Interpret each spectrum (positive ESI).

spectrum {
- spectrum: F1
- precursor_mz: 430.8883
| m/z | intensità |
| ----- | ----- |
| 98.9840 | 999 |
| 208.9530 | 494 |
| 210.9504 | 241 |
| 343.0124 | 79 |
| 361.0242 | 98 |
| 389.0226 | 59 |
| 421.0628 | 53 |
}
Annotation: Likely inorganic or metal-containing ion. RT 23 s.

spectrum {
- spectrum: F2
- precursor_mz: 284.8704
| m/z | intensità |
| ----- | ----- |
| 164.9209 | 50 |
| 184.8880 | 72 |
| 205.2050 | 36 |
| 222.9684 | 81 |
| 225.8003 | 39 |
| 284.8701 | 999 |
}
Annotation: Likely inorganic or metal-containing ion. RT 27 s.

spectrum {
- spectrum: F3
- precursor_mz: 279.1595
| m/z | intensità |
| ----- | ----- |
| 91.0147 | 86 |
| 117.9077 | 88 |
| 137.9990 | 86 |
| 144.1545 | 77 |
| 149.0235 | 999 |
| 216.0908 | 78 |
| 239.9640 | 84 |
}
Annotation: C16H23O4+; most likely C16H22O4 as [M+H]+. No structure assigned. Class: Benzene and substituted derivatives. RT 123 s.
Assigned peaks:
149.0235 C8H5O3+
Structure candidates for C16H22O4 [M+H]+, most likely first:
Diisobutyl phthalate, CC(C)COC(=O)c1ccccc1C(=O)OCC(C)C: 21%
Octyl hydrogen phthalate, CCCCCCCCOC(=O)c1ccccc1C(=O)O: 5%
Dibutyl phthalate, CCCCOC(=O)c1ccccc1C(=O)OCCCC: 5%
something else: 69%

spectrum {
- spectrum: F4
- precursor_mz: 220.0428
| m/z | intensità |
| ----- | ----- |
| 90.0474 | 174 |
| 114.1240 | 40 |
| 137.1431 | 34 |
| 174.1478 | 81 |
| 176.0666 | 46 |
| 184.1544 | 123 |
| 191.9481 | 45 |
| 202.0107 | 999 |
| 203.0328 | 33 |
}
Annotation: Tentative composition C11H10NO2S+. This scan alone may not settle the call. Some main peaks are unassigned, so the spectrum may be mixed. RT 170 s.

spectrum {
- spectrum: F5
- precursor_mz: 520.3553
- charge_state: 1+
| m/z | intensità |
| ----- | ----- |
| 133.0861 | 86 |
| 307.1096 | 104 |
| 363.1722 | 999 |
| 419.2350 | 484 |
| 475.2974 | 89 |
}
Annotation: C30H51NO4P+; most likely C30H47O4P as [M+NH4]+. No structure assigned. RT 170 s.
Assigned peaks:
475.2974 C28H44O4P+ (C2H7N lost)
419.2350 C24H36O4P+
363.1722 C20H28O4P+
307.1096 C16H20O4P+
Structure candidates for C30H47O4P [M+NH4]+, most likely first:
bis(2,4-ditert-butylphenyl) ethyl phosphate, CCOP(=O)(Oc1ccc(C(C)(C)C)cc1C(C)(C)C)Oc1ccc(C(C)(C)C)cc1C(C)(C)C: 37%
something else: 63%

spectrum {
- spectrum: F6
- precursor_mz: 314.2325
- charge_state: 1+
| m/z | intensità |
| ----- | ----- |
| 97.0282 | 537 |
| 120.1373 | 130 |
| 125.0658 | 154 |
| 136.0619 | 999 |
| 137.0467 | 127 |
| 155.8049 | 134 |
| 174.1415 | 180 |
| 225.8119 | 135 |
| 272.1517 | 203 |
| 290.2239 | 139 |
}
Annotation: Tentative composition C17H32NO4+. This scan alone may not settle the call. RT 177 s.

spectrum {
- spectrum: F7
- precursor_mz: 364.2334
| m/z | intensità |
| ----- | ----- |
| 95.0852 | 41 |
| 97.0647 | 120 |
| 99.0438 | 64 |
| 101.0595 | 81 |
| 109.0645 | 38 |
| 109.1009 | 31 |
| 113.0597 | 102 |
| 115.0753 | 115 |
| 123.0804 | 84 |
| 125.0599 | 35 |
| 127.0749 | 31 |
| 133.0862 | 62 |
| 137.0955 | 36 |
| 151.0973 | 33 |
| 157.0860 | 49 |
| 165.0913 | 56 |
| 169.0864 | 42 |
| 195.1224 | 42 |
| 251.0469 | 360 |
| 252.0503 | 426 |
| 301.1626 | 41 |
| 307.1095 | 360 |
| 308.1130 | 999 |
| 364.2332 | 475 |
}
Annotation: Tentative composition C17H34NO7+. Some main peaks are unassigned, so the spectrum may be mixed. RT 186 s.

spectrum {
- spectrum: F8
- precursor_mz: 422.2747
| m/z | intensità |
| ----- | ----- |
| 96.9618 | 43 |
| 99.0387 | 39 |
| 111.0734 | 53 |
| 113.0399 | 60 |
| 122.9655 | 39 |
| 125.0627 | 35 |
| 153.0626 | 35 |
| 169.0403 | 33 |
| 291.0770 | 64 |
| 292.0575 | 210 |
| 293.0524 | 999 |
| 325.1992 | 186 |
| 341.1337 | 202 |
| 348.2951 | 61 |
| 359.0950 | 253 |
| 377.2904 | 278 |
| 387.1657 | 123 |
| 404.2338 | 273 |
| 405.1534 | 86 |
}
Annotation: The ion is C20H40NO8+. This scan alone may not settle the call. Some main peaks are unassigned, so the spectrum may be mixed. RT 193 s.

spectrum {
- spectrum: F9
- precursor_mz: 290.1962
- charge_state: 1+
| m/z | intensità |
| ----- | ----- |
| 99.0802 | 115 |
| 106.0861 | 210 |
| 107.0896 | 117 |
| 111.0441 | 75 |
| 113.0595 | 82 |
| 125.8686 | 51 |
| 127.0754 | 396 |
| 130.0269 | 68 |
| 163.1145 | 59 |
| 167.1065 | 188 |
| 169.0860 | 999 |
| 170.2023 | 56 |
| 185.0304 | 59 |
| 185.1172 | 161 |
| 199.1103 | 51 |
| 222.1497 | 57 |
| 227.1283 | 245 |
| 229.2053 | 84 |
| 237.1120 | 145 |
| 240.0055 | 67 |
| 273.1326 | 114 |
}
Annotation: Tentative composition C14H28NO5+. RT 194 s.

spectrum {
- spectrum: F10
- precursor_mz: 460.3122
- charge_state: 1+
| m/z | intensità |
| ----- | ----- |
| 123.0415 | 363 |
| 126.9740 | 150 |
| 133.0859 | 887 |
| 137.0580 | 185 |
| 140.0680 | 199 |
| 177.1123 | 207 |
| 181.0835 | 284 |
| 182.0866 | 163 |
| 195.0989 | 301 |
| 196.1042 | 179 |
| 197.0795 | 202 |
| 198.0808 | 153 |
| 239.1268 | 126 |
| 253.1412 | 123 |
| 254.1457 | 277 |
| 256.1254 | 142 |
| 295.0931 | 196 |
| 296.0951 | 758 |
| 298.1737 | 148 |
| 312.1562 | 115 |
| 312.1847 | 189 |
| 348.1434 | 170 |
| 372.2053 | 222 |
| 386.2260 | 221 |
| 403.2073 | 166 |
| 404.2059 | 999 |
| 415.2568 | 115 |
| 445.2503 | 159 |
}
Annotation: Tentative composition C20H46NO10+. This scan alone may not settle the call. RT 198 s.

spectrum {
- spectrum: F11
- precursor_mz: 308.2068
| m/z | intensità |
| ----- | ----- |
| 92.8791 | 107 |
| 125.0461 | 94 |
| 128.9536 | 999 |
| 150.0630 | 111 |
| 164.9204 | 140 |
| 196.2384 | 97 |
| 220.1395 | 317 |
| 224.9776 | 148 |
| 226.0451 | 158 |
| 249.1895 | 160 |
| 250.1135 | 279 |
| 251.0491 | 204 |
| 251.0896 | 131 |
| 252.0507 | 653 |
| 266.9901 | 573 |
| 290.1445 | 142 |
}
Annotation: Tentative composition C14H30NO6+. Another ion of the same compound would help confirm this. RT 199 s.

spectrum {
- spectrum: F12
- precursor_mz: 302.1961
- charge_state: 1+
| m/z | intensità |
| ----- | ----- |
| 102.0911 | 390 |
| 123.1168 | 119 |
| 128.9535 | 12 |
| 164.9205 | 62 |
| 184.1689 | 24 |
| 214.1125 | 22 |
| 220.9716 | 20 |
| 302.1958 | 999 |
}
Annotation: [M+H]+ of C15H27NO5; best candidate, uncertain: CC1(C)CC(OC(=O)CCC(=O)O)CC(C)(C)N1CCO. This scan alone may not settle the call. RT 200 s.
Assigned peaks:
302.1958 C15H28NO5+ precursor
184.1689 C11H22NO+
123.1168 C9H15+
102.0911 C5H12NO+
Structure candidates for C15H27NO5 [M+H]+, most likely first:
CC1(C)CC(OC(=O)CCC(=O)O)CC(C)(C)N1CCO: 60%
CC1(C)CC(O)CC(C)(C)N1CCOC(=O)CCC(=O)O: 4%
CCON1C(C)(C)CC(OC(=O)CCC(=O)O)CC1(C)C: 3%
CC(O)N1C(C)(C)CC(OC(=O)CCC(=O)O)CC1(C)C: 3%
something else: 30%

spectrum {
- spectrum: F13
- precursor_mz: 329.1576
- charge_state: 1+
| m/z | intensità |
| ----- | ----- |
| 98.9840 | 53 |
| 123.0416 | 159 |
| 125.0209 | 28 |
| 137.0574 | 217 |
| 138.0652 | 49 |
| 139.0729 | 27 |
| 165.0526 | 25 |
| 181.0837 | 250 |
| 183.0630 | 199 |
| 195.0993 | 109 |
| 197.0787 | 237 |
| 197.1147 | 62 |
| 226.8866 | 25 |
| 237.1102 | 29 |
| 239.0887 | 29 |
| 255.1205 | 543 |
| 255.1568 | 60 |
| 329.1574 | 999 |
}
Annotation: Tentative composition C14H26NaO7+. This scan alone may not settle the call. RT 202 s.
Assigned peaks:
329.1574 C14H26NaO7+ precursor
255.1568 C12H24NaO4+ (C2H2O3 lost)
255.1205 C11H20NaO5+ (C3H6O2 lost)
239.0887 C10H16NaO5+ (C4H10O2 lost)
237.1102 C11H18NaO4+ (C3H8O3 lost)
197.1147 C9H18NaO3+
197.0787 C8H14NaO4+
195.0993 C9H16NaO3+
183.0630 C7H12NaO4+
181.0837 C8H14NaO3+
165.0526 C7H10NaO3+
139.0729 C6H12NaO2+
137.0574 C6H10NaO2+
125.0209 C4H6NaO3+
123.0416 C5H8NaO2+

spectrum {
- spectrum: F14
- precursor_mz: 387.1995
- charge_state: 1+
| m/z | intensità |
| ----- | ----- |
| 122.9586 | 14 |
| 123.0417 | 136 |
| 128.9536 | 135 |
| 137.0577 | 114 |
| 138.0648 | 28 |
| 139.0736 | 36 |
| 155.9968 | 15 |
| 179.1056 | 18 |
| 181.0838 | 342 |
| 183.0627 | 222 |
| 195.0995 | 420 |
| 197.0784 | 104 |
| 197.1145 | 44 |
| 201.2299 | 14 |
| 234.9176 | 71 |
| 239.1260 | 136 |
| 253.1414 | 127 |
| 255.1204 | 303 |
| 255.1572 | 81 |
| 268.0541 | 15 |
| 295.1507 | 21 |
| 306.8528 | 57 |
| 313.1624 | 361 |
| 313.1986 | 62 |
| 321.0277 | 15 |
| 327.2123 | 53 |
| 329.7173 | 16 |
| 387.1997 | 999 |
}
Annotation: C17H32NaO8+; most likely C17H32O8 as [M+Na]+. No structure assigned. RT 203 s.
Assigned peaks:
387.1997 C17H32NaO8+ precursor
313.1986 C15H30NaO5+ (C2H2O3 lost)
313.1624 C14H26NaO6+ (C3H6O2 lost)
295.1507 C14H24NaO5+ (C3H8O3 lost)
255.1572 C12H24NaO4+
255.1204 C11H20NaO5+
253.1414 C12H22NaO4+
239.1260 C11H20NaO4+
197.1145 C9H18NaO3+
197.0784 C8H14NaO4+
195.0995 C9H16NaO3+
183.0627 C7H12NaO4+
181.0838 C8H14NaO3+
139.0736 C6H12NaO2+
137.0577 C6H10NaO2+
123.0417 C5H8NaO2+

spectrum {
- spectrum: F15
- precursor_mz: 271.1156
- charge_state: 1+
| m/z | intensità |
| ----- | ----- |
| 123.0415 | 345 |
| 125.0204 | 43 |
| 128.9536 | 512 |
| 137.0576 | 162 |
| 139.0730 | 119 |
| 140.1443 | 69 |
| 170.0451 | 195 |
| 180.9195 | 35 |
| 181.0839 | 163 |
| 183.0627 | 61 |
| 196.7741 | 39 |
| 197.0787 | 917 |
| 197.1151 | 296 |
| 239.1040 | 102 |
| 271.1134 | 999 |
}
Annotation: Mass differences fit C2H2O3 to 197.1151, C5H8O4 to 139.0730. RT 205 s.

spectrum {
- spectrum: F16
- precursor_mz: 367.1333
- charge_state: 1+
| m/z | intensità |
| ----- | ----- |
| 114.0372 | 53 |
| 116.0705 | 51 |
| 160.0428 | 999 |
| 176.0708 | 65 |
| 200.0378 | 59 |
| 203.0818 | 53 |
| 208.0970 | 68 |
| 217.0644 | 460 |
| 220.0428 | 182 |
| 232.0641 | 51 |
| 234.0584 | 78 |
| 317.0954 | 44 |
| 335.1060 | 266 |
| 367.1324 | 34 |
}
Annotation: [M+H]+ of C17H22N2O5S, probably COC(=O)C(NC(=O)Cc1ccccc1)C1NC(C(=O)O)C(C)(C)S1. RT 211 s.
Assigned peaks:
367.1324 C17H23N2O5S+ precursor
335.1060 C16H19N2O4S+ (CH4O lost)
317.0954 C16H17N2O3S+ (CH6O2 lost)
234.0584 C12H12NO2S+
232.0641 C9H14NO4S+ from *C(C(=O)OC)C1NC(C(=O)O)C(C)(C)S1
220.0428 C11H10NO2S+
208.0970 C11H14NO3+ from *C(NC(=O)Cc1ccccc1)C(=O)OC
203.0818 C11H11N2O2+
200.0378 C8H10NO3S+
176.0708 C10H10NO2+
160.0428 C6H10NO2S+ from *C1NC(C(=O)O)C(C)(C)S1
116.0705 C5H10NO2+
114.0372 C5H8NS+
Structure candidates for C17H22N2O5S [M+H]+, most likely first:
COC(=O)C(NC(=O)Cc1ccccc1)C1NC(C(=O)O)C(C)(C)S1: 72%
something else: 28%

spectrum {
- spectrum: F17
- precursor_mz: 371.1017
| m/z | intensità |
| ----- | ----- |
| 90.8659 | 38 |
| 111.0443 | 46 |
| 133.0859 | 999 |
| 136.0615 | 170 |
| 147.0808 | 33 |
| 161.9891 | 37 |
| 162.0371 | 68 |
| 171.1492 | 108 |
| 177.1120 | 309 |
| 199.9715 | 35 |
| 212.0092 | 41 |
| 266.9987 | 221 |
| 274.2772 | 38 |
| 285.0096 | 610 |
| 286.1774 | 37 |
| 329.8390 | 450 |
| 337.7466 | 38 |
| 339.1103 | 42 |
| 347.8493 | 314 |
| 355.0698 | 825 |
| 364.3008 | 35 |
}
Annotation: Likely siloxane background ion. This scan alone may not settle the call. RT 222 s.

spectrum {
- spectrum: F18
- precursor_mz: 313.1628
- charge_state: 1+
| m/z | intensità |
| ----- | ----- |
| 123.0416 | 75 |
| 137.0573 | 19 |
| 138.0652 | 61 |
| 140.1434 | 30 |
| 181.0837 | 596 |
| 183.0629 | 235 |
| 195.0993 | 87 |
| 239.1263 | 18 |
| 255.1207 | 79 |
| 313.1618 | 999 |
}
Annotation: C14H26NaO6+; most likely C14H26O6 as [M+Na]+. No structure assigned. RT 239 s.
Assigned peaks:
313.1618 C14H26NaO6+ precursor
255.1207 C11H20NaO5+ (C3H6O lost)
195.0993 C9H16NaO3+
183.0629 C7H12NaO4+
181.0837 C8H14NaO3+
123.0416 C5H8NaO2+

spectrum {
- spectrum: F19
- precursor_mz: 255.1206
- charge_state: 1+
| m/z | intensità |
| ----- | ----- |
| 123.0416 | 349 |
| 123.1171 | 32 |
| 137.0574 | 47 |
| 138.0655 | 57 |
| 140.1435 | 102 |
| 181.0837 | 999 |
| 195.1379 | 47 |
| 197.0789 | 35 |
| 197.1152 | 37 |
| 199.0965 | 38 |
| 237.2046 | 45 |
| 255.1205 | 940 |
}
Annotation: Tentative composition C11H20NaO5+. RT 241 s.
Assigned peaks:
255.1205 C11H20NaO5+ precursor
181.0837 C8H14NaO3+ (C3H6O2 lost)
137.0574 C6H10NaO2+
123.0416 C5H8NaO2+

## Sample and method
Organism or sample type: Homo sapiens
Instrument: LTQ Orbitrap Velos
This injection: method: lipidomics LC-MS/MS, positive mode, HSS T3, LTQ Orbitrap Velos; treatment: icMERS-CoV infection; time: 12 h; material: primary lung fibroblasts
Study: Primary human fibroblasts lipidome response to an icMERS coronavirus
